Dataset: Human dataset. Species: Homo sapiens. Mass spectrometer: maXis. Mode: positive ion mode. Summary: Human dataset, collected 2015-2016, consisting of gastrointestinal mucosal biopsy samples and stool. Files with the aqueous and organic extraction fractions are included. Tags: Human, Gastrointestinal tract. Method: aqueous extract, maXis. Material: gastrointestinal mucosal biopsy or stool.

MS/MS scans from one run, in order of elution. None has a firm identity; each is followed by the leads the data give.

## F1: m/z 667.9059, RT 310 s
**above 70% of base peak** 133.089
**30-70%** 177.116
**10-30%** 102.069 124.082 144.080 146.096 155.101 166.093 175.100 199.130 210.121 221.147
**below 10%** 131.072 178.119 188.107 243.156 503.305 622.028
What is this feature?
By mass alone: 146.096 C10H12N+, 144.080 C10H10N+.

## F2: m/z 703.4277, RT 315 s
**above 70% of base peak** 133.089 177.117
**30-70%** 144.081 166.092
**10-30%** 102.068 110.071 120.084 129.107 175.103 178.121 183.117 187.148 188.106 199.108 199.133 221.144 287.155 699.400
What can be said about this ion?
By mass alone: 144.081 C10H10N+.

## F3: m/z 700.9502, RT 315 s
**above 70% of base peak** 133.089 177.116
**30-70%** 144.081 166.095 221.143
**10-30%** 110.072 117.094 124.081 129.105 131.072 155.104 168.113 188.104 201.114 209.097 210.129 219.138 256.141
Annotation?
By mass alone: 144.081 C10H10N+.

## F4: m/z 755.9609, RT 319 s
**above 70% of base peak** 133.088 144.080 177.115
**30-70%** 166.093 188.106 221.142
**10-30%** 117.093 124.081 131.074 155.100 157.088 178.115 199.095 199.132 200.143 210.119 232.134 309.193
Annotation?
Unassigned.

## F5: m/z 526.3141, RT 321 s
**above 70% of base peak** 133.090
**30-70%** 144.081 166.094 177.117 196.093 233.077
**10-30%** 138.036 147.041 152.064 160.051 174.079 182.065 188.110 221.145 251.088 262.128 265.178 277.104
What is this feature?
Ion formula probably C24H49NO9P+. The call may need more than this one scan.

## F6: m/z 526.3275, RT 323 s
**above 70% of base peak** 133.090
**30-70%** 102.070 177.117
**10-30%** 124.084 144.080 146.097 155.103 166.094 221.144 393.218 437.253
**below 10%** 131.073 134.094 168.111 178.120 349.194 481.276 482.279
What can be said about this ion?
By mass alone: 146.097 C10H12N+, 144.080 C10H10N+.

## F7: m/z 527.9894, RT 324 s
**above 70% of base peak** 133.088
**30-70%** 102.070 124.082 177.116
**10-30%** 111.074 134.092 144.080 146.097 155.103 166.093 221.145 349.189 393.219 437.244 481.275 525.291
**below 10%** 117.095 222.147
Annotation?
By mass alone: 146.097 C10H12N+.

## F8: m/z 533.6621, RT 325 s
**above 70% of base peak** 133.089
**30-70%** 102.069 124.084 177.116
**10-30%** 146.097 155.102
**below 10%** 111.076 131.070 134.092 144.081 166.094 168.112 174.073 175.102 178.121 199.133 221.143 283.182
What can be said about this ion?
By mass alone: 146.097 C10H12N+, 144.081 C10H10N+.

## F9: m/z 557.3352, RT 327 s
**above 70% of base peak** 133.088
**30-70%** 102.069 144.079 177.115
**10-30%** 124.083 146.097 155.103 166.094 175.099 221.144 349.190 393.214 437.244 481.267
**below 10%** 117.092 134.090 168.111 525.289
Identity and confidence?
By mass alone: 146.097 C10H12N+, 117.092 C6H13O2+.

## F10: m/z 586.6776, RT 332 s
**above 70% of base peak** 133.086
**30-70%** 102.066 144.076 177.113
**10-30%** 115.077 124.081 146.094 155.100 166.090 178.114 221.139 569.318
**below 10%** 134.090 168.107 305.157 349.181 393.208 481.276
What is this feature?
Not annotated.

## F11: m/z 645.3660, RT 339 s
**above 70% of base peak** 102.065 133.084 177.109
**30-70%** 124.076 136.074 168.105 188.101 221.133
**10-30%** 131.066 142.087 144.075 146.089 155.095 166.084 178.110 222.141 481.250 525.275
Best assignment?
By mass alone: 142.087 C7H12NO2+.

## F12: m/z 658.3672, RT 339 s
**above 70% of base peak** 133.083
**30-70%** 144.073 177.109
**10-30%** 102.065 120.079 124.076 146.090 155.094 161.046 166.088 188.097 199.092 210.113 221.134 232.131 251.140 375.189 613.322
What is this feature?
By mass alone: 124.076 C7H10NO+, 102.065 C3H8N3O+.

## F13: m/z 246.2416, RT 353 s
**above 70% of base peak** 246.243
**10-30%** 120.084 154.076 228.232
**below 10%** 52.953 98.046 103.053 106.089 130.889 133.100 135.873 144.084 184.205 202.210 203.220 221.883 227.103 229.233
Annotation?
Ion formula probably C14H32NO2+.

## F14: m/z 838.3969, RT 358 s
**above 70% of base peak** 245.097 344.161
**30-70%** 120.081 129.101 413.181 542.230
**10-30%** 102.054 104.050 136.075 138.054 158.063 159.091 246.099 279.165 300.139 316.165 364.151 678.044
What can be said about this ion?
By mass alone: 120.081 C8H10N+, 104.050 C7H6N+, 102.054 C4H8NO2+. Commonly read as 120.081 (phenylalanine immonium), though other structures fit.

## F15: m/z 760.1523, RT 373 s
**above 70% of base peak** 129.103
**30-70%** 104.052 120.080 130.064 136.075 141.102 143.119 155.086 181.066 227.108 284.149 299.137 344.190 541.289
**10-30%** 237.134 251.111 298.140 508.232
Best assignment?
By mass alone: 155.086 C12H11+, 129.103 C6H13N2O+.

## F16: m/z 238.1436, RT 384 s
**above 70% of base peak** 178.122 [C11H16NO+ (loss of C2H4O2)]
**10-30%** 109.065 [C7H9O+ (loss of C6H11NO2)] 119.086 [C9H11+ (loss of C4H9NO3)] 121.084 136.112 [C9H14N+ (loss of C4H6O3)] 137.114 156.890 179.129
**below 10%** 84.922 95.060 95.089 105.007 117.074 130.998 134.096 [C9H12N+ (loss of C4H8O3)] 135.106 193.057 197.051
Annotation?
Ion formula probably C13H20NO3+. Confidence 0.80.

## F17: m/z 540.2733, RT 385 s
**above 70% of base peak** 233.189 [C16H25O+]
**10-30%** 179.048 234.196 308.089
**below 10%** 130.058 142.023 [C4H4N3O3+] 162.021 [C5H8NO3S+] 186.054 205.071 217.163 [C12H25OS+] 233.057 235.196 245.063 291.073 397.281
What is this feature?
Ion formula probably C26H42N3O7S+. Class: Carboxylic acids and derivatives. Confidence 0.78.

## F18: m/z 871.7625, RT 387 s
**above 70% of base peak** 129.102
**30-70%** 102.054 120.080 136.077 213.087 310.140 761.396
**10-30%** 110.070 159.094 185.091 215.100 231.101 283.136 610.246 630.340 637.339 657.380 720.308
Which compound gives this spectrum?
By mass alone: 120.080 C8H10N+, 102.054 C4H8NO2+. Commonly read as 120.080 (phenylalanine immonium), though other structures fit.

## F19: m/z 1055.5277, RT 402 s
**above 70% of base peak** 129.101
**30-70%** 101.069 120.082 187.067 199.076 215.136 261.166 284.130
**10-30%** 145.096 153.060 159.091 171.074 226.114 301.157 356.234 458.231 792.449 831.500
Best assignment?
By mass alone: 145.096 C6H13N2O2+, 120.082 C8H10N+. Commonly read as 120.082 (phenylalanine immonium), though other structures fit.

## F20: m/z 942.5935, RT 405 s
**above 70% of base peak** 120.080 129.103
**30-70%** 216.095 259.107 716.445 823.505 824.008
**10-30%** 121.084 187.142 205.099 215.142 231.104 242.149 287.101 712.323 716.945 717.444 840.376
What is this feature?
By mass alone: 129.103 C6H13N2O+.

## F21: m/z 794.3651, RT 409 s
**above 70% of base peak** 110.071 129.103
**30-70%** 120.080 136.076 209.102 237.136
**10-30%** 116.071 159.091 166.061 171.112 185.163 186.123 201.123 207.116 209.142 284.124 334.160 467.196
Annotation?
By mass alone: 136.076 C8H10NO+, 129.103 C6H13N2O+, 120.080 C8H10N+, 116.071 C5H10NO2+. Commonly read as 136.076 (tyrosine immonium), 120.080 (phenylalanine immonium), though other structures fit.

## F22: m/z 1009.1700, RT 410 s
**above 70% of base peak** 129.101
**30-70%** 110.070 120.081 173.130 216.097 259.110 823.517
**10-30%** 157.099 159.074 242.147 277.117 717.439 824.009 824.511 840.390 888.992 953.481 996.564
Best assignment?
By mass alone: 120.081 C8H10N+. Commonly read as 120.081 (phenylalanine immonium), though other structures fit.

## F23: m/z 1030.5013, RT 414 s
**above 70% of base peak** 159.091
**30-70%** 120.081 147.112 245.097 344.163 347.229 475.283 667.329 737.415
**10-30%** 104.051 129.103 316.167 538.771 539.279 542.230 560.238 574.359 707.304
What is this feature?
By mass alone: 120.081 C8H10N+. Commonly read as 120.081 (phenylalanine immonium), though other structures fit.

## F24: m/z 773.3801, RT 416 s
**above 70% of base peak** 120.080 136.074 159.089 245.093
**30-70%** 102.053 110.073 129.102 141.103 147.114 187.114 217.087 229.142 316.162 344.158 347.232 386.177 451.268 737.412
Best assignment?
By mass alone: 141.103 C7H13N2O+.

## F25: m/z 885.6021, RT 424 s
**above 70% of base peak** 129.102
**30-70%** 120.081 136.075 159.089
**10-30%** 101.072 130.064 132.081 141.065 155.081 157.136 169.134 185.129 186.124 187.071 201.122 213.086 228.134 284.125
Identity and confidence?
By mass alone: 169.134 C9H17N2O+, 132.081 C9H10N+, 120.081 C8H10N+, 101.072 C4H9N2O+. Commonly read as 120.081 (phenylalanine immonium), though other structures fit.
